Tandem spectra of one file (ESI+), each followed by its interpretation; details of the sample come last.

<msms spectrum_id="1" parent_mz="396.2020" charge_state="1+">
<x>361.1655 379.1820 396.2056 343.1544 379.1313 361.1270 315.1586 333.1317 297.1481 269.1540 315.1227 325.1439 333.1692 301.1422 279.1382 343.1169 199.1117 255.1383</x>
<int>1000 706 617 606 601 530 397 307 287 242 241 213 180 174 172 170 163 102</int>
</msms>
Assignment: Mass differences fit H2O + NH3 to 361.1655. It comes off at 4.5 min.

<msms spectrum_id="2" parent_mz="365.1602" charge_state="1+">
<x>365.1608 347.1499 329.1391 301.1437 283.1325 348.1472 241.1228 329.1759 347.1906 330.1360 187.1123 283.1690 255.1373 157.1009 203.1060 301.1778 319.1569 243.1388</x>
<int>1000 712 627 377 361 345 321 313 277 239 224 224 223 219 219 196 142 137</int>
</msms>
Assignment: C19H25O7+; most likely C19H24O7 as [M+H]+. No structure assigned. Confidence 0.87. It comes off at 4.6 min.
Peak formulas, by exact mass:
- 157.1009 = C12H13+
- 187.1123 = C13H15O+
- 203.1060 = C13H15O2+
- 241.1228 = C16H17O2+
- 243.1388 = C16H19O2+
- 255.1373 = C17H19O2+
- 283.1325 = C18H19O3+ (loss of CH6O4)
- 301.1437 = C18H21O4+ (loss of CH2O2 + H2O)
- 329.1391 = C19H21O5+ (loss of 2 H2O)
- 347.1499 = C19H23O6+ (loss of H2O)
- 365.1608 = precursor

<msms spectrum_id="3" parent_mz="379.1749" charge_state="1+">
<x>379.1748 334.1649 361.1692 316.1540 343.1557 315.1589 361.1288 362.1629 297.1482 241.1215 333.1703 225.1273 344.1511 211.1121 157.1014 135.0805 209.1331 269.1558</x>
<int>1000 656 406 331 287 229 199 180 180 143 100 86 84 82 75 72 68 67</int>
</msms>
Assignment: C20H27O7+; most likely C20H26O7 as [M+H]+. No structure assigned. It comes off at 4.6 min.

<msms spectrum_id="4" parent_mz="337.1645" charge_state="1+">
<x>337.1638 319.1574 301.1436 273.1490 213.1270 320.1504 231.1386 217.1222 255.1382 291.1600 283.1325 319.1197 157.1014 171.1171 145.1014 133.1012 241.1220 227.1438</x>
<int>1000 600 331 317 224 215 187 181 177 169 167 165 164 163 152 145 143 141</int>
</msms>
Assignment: C18H25O6+; most likely C18H24O6 as [M+H]+. No structure assigned. Confidence 0.92. It comes off at 4.6 min.
Peak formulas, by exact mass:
- 133.1012 = C10H13+
- 145.1014 = C11H13+
- 157.1014 = C12H13+
- 171.1171 = C13H15+
- 213.1270 = C15H17O+
- 217.1222 = C14H17O2+
- 227.1438 = C16H19O+
- 231.1386 = C15H19O2+
- 241.1220 = C16H17O2+ (loss of C2H8O4)
- 255.1382 = C17H19O2+ (loss of CH6O4)
- 273.1490 = C17H21O3+ (loss of CH2O2 + H2O)
- 283.1325 = C18H19O3+ (loss of 3 H2O)
- 291.1600 = C17H23O4+ (loss of CH2O2)
- 301.1436 = C18H21O4+ (loss of 2 H2O)
- 337.1638 = precursor

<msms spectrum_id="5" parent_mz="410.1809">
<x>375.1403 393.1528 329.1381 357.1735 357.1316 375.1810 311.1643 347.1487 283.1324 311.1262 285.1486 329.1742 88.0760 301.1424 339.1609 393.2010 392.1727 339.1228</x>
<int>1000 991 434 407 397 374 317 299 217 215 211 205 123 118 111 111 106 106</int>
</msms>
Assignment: C20H28NO8+; most likely C20H24O8 as [M+NH4]+. No structure assigned. It comes off at 4.6 min.

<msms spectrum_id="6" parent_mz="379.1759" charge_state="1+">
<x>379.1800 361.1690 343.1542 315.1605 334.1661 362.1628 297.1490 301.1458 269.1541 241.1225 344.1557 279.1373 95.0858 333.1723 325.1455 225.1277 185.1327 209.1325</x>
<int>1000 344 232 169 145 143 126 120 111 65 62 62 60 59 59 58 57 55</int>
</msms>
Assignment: Mass differences fit 2 H2O to 343.1542, CH2O2 + H2O to 315.1605. Small ions: 95.0858 C7H11+. It comes off at 4.6 min.

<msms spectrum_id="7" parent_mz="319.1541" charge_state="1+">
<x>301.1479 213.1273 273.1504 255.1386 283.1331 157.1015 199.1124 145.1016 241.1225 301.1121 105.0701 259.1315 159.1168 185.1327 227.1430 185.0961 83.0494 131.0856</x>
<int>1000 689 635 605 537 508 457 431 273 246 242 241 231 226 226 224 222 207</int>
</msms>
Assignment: Mass differences fit 2 H2O to 283.1331, CH2O2 + H2O to 255.1386, C6H10O5 to 157.1015. Small ions: 159.1168 C12H15+, 157.1015 C12H13+, 145.1016 C11H13+, 131.0856 C10H11+, 105.0701 C8H9+, 83.0494 C5H7O+. It comes off at 4.6 min.

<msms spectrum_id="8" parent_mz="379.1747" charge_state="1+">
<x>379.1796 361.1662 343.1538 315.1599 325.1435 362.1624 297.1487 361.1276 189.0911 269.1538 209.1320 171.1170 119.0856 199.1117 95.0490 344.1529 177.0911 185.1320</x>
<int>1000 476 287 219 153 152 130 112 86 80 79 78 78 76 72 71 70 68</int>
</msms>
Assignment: Mass differences fit 2 H2O to 343.1538, 3 H2O to 325.1435, C6H12O6 to 199.1117. Small ions: 171.1170 C13H15+, 119.0856 C9H11+, 95.0490 C6H7O+. It comes off at 4.7 min.

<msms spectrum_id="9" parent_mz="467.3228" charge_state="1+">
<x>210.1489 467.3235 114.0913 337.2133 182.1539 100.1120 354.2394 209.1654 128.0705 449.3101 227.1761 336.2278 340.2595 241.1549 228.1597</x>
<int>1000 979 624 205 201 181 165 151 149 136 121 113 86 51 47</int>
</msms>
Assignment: C24H43N4O5+; most likely C24H42N4O5 as [M+H]+. No structure assigned. Confidence 0.82. It comes off at 4.7 min.
Peak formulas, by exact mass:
- 100.1120 = C6H14N+
- 114.0913 = C6H12NO+
- 128.0705 = C6H10NO2+
- 182.1539 = C11H20NO+
- 209.1654 = C12H21N2O+
- 210.1489 = C12H20NO2+
- 227.1761 = C12H23N2O2+
- 228.1597 = C12H22NO3+
- 241.1549 = C12H21N2O3+
- 336.2278 = C18H30N3O3+
- 337.2133 = C18H29N2O4+
- 340.2595 = C18H34N3O3+
- 354.2394 = C18H32N3O4+
- 467.3235 = precursor

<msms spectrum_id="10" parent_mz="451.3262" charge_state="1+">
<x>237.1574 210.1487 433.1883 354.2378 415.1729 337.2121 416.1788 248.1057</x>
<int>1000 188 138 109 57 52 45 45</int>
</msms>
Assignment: Ion formula probably C24H43N4O4+. A better scan would help confirm this. It comes off at 4.8 min.

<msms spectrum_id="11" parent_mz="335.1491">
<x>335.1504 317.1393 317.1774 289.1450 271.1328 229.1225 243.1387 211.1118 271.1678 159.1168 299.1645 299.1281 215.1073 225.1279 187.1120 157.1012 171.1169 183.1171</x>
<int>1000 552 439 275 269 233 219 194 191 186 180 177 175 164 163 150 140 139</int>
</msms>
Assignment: C18H23O6+; most likely C18H22O6 as [M+H]+. No structure assigned. Confidence 0.74. It comes off at 4.9 min.
Peak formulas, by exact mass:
- 157.1012 = C12H13+
- 159.1168 = C12H15+
- 171.1169 = C13H15+
- 183.1171 = C14H15+
- 187.1120 = C13H15O+
- 211.1118 = C15H15O+
- 215.1073 = C14H15O2+
- 225.1279 = C16H17O+
- 229.1225 = C15H17O2+
- 243.1387 = C16H19O2+ (loss of C2H4O4)
- 271.1328 = C17H19O3+ (loss of CH2O2 + H2O)
- 299.1281 = C18H19O4+ (loss of 2 H2O)
- 317.1393 = C18H21O5+ (loss of H2O)
- 335.1504 = precursor

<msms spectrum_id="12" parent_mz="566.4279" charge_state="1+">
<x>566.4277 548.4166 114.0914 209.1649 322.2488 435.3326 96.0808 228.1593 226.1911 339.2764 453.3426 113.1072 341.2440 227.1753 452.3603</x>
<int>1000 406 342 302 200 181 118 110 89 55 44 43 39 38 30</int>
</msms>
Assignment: [M+H]+ of C30H55N5O5; best candidate, uncertain: O=C1CCCCCNC(=O)CCCCCNC(=O)CCCCCNC(=O)CCCCCNC(=O)CCCCCN1. Confidence 0.58. It comes off at 4.9 min.
Peak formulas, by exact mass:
- 96.0808 = C6H10N+
- 113.1072 = C6H13N2+
- 114.0914 = C6H12NO+
- 209.1649 = C12H21N2O+
- 226.1911 = C12H24N3O+
- 227.1753 = C12H23N2O2+
- 228.1593 = C12H22NO3+
- 322.2488 = C18H32N3O2+
- 339.2764 = C18H35N4O2+
- 341.2440 = C18H33N2O4+
- 435.3326 = C24H43N4O3+
- 452.3603 = C24H46N5O3+
- 453.3426 = C24H45N4O4+
- 548.4166 = C30H54N5O4+ (loss of H2O)
- 566.4277 = precursor
Structure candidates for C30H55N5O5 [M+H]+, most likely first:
- O=C1CCCCCNC(=O)CCCCCNC(=O)CCCCCNC(=O)CCCCCNC(=O)CCCCCN1 58%
- none of these 42%

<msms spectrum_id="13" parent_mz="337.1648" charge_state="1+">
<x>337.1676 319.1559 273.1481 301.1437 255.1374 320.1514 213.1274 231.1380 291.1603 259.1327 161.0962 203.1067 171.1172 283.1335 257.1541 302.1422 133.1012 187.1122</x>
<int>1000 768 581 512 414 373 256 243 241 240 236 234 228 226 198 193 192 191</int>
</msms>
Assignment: Mass differences fit 2 H2O to 301.1437, CH2O2 to 291.1603, 3 H2O to 283.1335, CH2O2 + H2O to 273.1481. Small ions: 171.1172 C13H15+, 133.1012 C10H13+. It comes off at 4.9 min.

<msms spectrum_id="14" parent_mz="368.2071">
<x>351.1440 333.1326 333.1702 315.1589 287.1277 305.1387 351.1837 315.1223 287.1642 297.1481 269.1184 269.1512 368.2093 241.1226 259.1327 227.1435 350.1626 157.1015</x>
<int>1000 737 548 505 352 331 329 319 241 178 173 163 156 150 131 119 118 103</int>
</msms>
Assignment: C19H30NO6+; most likely C19H26O6 as [M+NH4]+. No structure assigned. Confidence 0.94. It comes off at 5.0 min.
Peak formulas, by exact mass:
- 157.1015 = C12H13+
- 227.1435 = C16H19O+
- 241.1226 = C16H17O2+
- 259.1327 = C16H19O3+
- 269.1184 = C17H17O3+ (loss of C2H13NO3)
- 287.1277 = C17H19O4+ (loss of C2H11NO2)
- 287.1642 = C18H23O3+ (loss of CH7NO3)
- 297.1481 = C19H21O3+ (loss of H9NO3)
- 305.1387 = C17H21O5+ (loss of C2H9NO)
- 315.1589 = C19H23O4+ (loss of 2 H2O + NH3)
- 333.1702 = C19H25O5+ (loss of H2O + NH3)
- 368.2093 = precursor

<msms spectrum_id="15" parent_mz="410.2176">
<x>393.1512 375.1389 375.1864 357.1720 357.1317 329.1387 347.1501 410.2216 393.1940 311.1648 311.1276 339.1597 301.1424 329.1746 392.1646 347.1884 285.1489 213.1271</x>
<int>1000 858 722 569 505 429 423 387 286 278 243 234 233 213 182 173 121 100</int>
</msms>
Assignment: C21H32NO7+; most likely C21H28O7 as [M+NH4]+. No structure assigned. It comes off at 5.0 min.

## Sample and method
Source given for the study: environmental samples
Acquired on: Q Exactive
Preparation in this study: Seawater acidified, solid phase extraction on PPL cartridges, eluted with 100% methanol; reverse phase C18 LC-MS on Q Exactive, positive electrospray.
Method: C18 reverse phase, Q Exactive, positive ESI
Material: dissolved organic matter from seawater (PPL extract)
Extract: solid phase extraction (PPL), methanol
Dataset: Lab ETNP 2017 and 2018
Keywords: DOM, marine metabolomes
Accession: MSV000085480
